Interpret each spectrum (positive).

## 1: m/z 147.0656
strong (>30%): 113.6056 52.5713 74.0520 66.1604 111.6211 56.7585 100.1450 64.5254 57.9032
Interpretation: Ion formula C6H11O4+; adduct and structure open. This scan alone may not settle the call. Much of the strong signal is not assigned to this ion. Eluted at 2.2 min.

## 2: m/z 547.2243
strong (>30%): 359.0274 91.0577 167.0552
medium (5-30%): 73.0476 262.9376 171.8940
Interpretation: Likely siloxane background ion. Confidence 0.95. Eluted at 2.0 min.

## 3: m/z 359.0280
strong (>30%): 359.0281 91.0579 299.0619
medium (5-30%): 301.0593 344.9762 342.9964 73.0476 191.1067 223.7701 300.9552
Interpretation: Likely siloxane background ion. Confidence 0.95. Eluted at 2.3 min.

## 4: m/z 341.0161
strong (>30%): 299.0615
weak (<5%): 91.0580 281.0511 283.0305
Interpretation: Likely siloxane background ion. Confidence 0.95. The spectrum may be mixed. Eluted at 2.1 min.

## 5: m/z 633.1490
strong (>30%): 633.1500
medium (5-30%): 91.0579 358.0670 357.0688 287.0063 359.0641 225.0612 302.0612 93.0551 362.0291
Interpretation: No annotation. Eluted at 2.1 min.

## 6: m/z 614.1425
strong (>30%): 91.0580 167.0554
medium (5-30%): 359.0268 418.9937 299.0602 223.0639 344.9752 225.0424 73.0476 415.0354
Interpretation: Likely siloxane background ion. Confidence 0.95. Eluted at 2.5 min.

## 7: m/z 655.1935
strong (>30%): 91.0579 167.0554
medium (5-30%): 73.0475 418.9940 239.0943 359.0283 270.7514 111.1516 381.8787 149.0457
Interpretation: Likely siloxane background ion. Confidence 0.95. Eluted at 2.5 min.

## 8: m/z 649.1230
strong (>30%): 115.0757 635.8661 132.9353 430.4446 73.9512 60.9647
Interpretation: Likely inorganic or metal-containing ion. Confidence 0.65. Eluted at 2.5 min.

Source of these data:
Species: Homo sapiens
Instrument: Thermo Scientific Q Exactive Orbitrap
This injection: treatment: intracerebroventricular transplantation of allogeneic neural stem cells; material: cerebrospinal fluid; time: run-in end (before transplantation); method: lipidomics positive mode; clinical group: secondary progressive multiple sclerosis; time group: REND
Data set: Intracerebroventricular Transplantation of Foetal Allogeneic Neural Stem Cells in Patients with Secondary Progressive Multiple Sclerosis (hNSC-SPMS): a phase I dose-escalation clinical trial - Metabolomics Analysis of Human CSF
